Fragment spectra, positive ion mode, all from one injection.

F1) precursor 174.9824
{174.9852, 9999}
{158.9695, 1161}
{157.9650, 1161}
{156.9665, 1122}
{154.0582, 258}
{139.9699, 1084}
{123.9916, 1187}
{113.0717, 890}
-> Likely inorganic or metal-containing ion. This scan alone may not settle the call. RT = 1.2 min

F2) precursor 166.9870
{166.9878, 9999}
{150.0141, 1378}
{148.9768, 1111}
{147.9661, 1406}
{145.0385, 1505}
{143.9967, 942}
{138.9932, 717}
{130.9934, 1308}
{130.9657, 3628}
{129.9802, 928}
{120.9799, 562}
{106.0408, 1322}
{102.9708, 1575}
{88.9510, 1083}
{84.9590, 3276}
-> Likely inorganic or metal-containing ion. This scan alone may not settle the call. RT = 1.2 min

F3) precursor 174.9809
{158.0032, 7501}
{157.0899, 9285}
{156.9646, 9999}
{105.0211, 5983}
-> Likely inorganic or metal-containing ion. This scan alone may not settle the call. RT = 1.3 min

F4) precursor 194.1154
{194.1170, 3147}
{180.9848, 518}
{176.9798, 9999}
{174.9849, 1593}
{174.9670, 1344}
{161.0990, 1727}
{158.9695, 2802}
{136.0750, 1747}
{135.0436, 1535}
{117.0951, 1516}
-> Likely inorganic or metal-containing ion. This scan alone may not settle the call. RT = 1.3 min

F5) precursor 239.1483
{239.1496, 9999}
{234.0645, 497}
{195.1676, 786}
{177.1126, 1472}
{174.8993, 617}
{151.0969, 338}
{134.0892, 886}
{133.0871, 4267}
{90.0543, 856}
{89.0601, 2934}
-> [M+H]+ of C10H22O6, probably pentaethylene glycol, OCCOCCOCCOCCOCCO. RT = 1.4 min.
Chance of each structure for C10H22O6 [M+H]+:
pentaethylene glycol, OCCOCCOCCOCCOCCO 85%
not listed 15%
Peak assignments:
89.0601 = C4H9O2+ (piece *CCOCCO)
133.0871 = C6H13O3+ (piece *CCOCCOCCO)
151.0969 = C6H15O4+ (piece *OCCOCCOCCO)
177.1126 = C8H17O4+ (piece *CCOCCOCCOCCO)
239.1496 = precursor

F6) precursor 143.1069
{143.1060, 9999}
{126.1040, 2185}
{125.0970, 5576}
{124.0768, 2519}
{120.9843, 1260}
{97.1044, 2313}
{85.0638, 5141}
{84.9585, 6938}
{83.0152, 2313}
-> C8H15O2+; most likely C8H14O2 as [M+H]+. No structure assigned. RT = 1.4 min

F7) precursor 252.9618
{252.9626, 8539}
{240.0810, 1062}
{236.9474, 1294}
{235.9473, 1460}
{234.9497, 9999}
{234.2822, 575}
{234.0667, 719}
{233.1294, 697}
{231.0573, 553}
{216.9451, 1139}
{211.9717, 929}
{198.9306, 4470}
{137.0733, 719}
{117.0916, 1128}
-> Likely inorganic or metal-containing ion. RT = 1.5 min

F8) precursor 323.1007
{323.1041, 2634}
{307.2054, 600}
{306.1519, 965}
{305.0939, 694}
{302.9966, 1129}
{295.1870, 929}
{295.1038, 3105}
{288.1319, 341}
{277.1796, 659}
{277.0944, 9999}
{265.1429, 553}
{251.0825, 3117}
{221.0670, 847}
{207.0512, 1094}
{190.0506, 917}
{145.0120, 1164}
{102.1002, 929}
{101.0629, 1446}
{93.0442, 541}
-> Tentative composition C18H15N2O4+. This scan alone may not settle the call. RT = 1.5 min.
Peak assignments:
93.0442 = C5H5N2+
190.0506 = C10H8NO3+
251.0825 = C15H11N2O2+
277.0944 = C17H13N2O2+
305.0939 = C18H13N2O3+
323.1041 = precursor

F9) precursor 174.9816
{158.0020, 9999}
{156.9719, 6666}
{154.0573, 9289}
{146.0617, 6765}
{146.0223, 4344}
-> Likely inorganic or metal-containing ion. This scan alone may not settle the call. RT = 1.5 min

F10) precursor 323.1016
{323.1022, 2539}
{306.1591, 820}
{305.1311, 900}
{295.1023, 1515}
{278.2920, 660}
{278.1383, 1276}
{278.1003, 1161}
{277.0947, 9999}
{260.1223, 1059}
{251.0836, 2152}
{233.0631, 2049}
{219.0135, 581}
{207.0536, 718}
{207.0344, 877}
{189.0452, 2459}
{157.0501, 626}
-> Tentative composition C18H15N2O4+. This scan alone may not settle the call. RT = 1.5 min.
Peak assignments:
157.0501 = C7H9O4+
207.0536 = C13H7N2O+
251.0836 = C15H11N2O2+
277.0947 = C17H13N2O2+
323.1022 = precursor

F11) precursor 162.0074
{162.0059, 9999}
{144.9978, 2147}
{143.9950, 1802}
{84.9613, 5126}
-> Likely calcium adduct ion: CaC3H8NO4+. This scan alone may not settle the call. RT = 1.5 min

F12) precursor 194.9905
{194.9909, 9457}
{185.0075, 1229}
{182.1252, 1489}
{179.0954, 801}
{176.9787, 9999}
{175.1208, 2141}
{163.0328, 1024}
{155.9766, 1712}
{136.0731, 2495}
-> The ion is C6H4NaO6+. This scan alone may not settle the call. RT = 1.5 min

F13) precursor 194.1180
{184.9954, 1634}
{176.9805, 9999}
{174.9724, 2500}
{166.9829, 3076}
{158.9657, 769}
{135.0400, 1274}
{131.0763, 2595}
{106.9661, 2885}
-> Tentative composition C11H16NO2+. Much of the strong signal is not assigned to this ion. RT = 1.5 min

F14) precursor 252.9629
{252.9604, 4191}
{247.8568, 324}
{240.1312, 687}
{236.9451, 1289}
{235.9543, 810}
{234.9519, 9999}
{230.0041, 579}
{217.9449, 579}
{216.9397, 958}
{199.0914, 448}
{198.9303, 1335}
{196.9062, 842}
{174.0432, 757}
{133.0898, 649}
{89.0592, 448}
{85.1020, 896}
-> Likely inorganic or metal-containing ion. RT = 1.6 min

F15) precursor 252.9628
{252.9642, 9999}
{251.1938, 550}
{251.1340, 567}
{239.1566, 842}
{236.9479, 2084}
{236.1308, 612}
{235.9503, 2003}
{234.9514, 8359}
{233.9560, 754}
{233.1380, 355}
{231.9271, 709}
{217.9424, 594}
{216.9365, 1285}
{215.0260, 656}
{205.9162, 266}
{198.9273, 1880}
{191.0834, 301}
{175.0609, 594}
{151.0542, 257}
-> Likely inorganic or metal-containing ion. RT = 1.6 min

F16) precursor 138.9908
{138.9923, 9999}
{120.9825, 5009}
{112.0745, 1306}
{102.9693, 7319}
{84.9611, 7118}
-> Likely calcium adduct ion: CaCH7O5+. RT = 1.6 min

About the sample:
Organism or sample type: Homo sapiens
Acquired on: maXis
Clinical group: healthy
Method: C18 reverse phase, ESI positive, maXis
Material: facial skin swab
Extract: ethanol-water 1:1
Title: Shiseido skin samples
MassIVE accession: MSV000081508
